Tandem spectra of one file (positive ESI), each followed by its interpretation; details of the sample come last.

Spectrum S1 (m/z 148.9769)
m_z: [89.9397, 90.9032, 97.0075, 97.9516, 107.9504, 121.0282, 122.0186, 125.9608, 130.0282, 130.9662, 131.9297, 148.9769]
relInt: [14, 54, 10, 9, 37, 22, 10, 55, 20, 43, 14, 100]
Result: Likely inorganic or metal-containing ion. It comes off at 2.7 min.

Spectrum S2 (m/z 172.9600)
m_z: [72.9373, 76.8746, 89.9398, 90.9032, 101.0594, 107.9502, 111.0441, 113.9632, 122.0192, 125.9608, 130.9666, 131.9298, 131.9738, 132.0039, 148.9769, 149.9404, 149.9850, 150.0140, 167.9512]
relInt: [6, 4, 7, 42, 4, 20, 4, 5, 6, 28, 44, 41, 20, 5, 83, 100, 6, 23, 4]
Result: Likely inorganic or metal-containing ion. It comes off at 2.7 min.

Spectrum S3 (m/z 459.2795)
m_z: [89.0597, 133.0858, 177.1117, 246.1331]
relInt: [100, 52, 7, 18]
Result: Likely decaethylene glycol, OCCOCCOCCOCCOCCOCCOCCOCCOCCOCCO (C20H42O11, [M+H]+). Likely class: Organooxygen compounds. It comes off at 2.8 min.
Candidates for C20H42O11 [M+H]+, with the chance of each: decaethylene glycol, OCCOCCOCCOCCOCCOCCOCCOCCOCCOCCO: 89%; other: 11%
Peak formulas, by exact mass: 89.0597 C4H9O2+; 133.0858 C6H13O3+; 177.1117 C8H17O4+

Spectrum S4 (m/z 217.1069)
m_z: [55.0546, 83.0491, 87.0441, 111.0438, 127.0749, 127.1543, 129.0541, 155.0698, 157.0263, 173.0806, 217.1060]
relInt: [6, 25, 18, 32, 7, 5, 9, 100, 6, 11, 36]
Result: Ion C10H17O5+, likely [M+H]+ of C10H16O5; structure open. It comes off at 2.8 min.
Candidates, with the chance of each: Lactone G (AA-DEG), O=C1CCCCC(=O)OCCOCCO1 as [M+H]+: 30%; bis(2-hydroxyethyl) hexanedioate, O=C(CCCCC(=O)OCCO)OCCO as [M+H-H2O]+: 17%; other: 53%
Peak formulas, by exact mass: 55.0546 C4H7+; 83.0491 C5H7O+; 87.0441 C4H7O2+; 111.0438 C6H7O2+; 127.0749 C7H11O2+ loss of C3H6O3; 129.0541 C6H9O3+ loss of C4H8O2; 155.0698 C8H11O3+ loss of C2H6O2; 173.0806 C8H13O4+ loss of C2H4O; 217.1060 C10H17O5+ (precursor)

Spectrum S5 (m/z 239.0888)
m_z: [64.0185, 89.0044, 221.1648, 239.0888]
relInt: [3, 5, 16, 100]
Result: Tentative composition C10H16NaO5+. This ion alone may not settle the call. It comes off at 2.8 min.

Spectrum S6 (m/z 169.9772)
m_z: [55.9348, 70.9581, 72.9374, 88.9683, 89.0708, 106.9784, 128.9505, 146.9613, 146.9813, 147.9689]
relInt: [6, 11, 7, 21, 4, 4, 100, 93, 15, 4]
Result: Likely inorganic or metal-containing ion. It comes off at 2.8 min.

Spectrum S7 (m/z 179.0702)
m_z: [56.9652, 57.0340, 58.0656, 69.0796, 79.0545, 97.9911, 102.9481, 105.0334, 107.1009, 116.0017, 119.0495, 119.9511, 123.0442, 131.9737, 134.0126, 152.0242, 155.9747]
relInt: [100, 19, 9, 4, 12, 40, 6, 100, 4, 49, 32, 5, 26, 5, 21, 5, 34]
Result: Tentative composition C10H11O3+. The call may need more than this one scan. It comes off at 2.8 min.

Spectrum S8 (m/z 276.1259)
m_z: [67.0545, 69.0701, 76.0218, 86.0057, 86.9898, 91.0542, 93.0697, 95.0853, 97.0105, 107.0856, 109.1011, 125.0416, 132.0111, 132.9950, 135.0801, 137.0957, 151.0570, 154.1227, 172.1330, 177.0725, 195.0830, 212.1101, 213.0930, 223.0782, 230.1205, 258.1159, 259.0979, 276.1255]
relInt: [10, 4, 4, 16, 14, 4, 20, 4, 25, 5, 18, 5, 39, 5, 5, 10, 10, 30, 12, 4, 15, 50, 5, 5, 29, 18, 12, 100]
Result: Tentatively 2-(7-carboxyheptyl)-1,3-thiazolidine-4-carboxylic acid, O=C(O)CCCCCCCC1NC(C(=O)O)CS1 (C12H21NO4S, [M+H]+). Likely class: Carboxylic acids and derivatives. It comes off at 2.8 min.
Candidates for C12H21NO4S [M+H]+, with the chance of each: 2-(7-carboxyheptyl)-1,3-thiazolidine-4-carboxylic acid, O=C(O)CCCCCCCC1NC(C(=O)O)CS1: 68%; other: 32%
Peak formulas, by exact mass: 67.0545 C5H7+; 69.0701 C5H9+; 76.0218 C2H6NS+; 86.0057 C3H4NS+; 86.9898 C3H3OS+; 91.0542 C7H7+; 93.0697 C7H9+; 95.0853 C7H11+; 97.0105 C5H5S+; 107.0856 C8H11+; 109.1011 C8H13+; 125.0416 C7H9S+; 132.0111 C4H6NO2S+; 132.9950 C4H5O3S+; 135.0801 C9H11O+; 137.0957 C9H13O+; 151.0570 C9H11S+; 154.1227 C9H16NO+; 172.1330 C9H18NO2+; 177.0725 C11H13S+ loss of CH9NO4; 195.0830 C11H15OS+ loss of CH7NO3; 212.1101 C11H18NOS+ loss of CH2O2 + H2O; 223.0782 C12H15O2S+ loss of 2 H2O + NH3; 230.1205 C11H20NO2S+ loss of CH2O2; 258.1159 C12H20NO3S+ loss of H2O; 276.1255 C12H22NO4S+ (precursor)

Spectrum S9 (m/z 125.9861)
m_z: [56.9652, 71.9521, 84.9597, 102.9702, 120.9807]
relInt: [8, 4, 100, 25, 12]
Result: Probably not a sample metabolite as such: calcium adduct ion, CaC3H4NO2+. It comes off at 2.8 min.

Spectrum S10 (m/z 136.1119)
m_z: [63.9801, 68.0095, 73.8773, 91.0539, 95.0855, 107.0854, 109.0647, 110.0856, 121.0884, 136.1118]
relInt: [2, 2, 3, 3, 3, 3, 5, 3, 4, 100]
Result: Composition C9H14N+; not identified further. It comes off at 2.8 min.

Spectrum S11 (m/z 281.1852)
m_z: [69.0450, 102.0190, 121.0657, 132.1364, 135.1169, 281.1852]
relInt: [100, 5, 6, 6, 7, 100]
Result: Ion C15H25N2O3+, likely [M+H]+ of C15H24N2O3; structure open. It comes off at 2.8 min.
Peak formulas, by exact mass: 69.0450 C3H5N2+; 102.0190 C3H4NO3+; 135.1169 C10H15+; 281.1852 C15H25N2O3+ (precursor)

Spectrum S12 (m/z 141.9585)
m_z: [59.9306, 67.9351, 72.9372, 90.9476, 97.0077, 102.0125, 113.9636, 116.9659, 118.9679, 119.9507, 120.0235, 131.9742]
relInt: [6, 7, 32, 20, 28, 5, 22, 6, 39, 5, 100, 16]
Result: Likely inorganic or metal-containing ion. It comes off at 2.9 min.

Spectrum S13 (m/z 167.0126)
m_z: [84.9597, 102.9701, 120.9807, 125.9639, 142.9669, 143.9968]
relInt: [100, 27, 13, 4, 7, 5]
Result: Likely inorganic or metal-containing ion. It comes off at 2.9 min.

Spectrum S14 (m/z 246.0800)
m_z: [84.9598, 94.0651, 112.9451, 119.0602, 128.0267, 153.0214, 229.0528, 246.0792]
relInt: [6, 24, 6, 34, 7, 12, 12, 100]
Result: Ion C13H13ClN3+, likely [M+H]+ of C13H12ClN3; structure open. Likely class: Benzene and substituted derivatives. It comes off at 2.9 min.
Peak formulas, by exact mass: 94.0651 C6H8N+; 119.0602 C7H7N2+; 128.0267 C6H7ClN+; 153.0214 C7H6ClN2+ loss of C6H7N; 229.0528 C13H10ClN2+ loss of NH3; 246.0792 C13H13ClN3+ (precursor)

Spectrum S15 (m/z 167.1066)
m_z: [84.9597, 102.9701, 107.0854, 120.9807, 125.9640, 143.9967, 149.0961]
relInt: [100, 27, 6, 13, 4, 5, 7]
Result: Tentative composition C10H15O2+. Some main peaks are unassigned, so the spectrum may be mixed. It comes off at 2.9 min.

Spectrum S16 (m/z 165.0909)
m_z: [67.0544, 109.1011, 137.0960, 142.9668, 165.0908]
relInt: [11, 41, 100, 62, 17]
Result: Tentatively Duroquinone, CC1=C(C)C(=O)C(C)=C(C)C1=O (C10H12O2, [M+H]+). Likely class: Organooxygen compounds. It comes off at 2.9 min.
Candidates for C10H12O2 [M+H]+, with the chance of each: Duroquinone, CC1=C(C)C(=O)C(C)=C(C)C1=O: 66%; other: 34%
Peak formulas, by exact mass: 67.0544 C5H7+ loss of C5H6O2; 109.1011 C8H13+ loss of C2O2; 137.0960 C9H13O+ loss of CO; 165.0908 C10H13O2+ (precursor)

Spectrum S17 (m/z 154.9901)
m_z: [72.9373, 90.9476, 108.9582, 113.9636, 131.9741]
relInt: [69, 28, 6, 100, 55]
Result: Likely inorganic or metal-containing ion. It comes off at 3.0 min.

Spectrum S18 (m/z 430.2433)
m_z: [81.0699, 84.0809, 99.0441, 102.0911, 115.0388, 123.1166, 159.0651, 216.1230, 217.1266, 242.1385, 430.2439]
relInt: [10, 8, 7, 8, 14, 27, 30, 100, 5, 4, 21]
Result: Likely COC(=O)CCC(=O)OCCN1C(C)(C)CC(OC(=O)CCC(=O)OC)CC1(C)C (C21H35NO8, [M+H]+). Likely class: Carboxylic acids and derivatives. It comes off at 3.1 min.
Candidates for C21H35NO8 [M+H]+, with the chance of each: COC(=O)CCC(=O)OCCN1C(C)(C)CC(OC(=O)CCC(=O)OC)CC1(C)C: 78%; other: 22%
Peak formulas, by exact mass: 81.0699 C6H9+; 84.0809 C5H10N+ tetrahydropyridinium (piperidine type); 99.0441 C5H7O2+; 102.0911 C5H12NO+; 115.0388 C5H7O3+; 123.1166 C9H15+; 159.0651 C7H11O4+; 216.1230 C10H18NO4+; 242.1385 C12H20NO4+; 430.2439 C21H36NO8+ (precursor)

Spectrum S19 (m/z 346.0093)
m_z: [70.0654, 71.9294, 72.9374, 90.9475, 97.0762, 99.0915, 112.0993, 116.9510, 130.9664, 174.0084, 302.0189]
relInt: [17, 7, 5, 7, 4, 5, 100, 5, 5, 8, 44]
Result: Precursor loses CO2 to 302.0189. Low-mass fragments fit 99.0915 C5H11N2+, 70.0654 C4H8N+. It comes off at 3.1 min.

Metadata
Sample origin: Homo sapiens
Acquired on: Q Exactive
Preparation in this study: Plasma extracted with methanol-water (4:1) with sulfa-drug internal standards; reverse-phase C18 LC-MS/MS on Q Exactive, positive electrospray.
Time: Visit2
Sampling clock time: 11:15
Method: C18 positive mode Q Exactive
Clinical group: sleep deprivation
Extract: methanol-water (4:1)
Material: blood plasma
Data set: ONR Primary - Human-Plasma
Tags: GNPS, metabolomics, sleep, humans
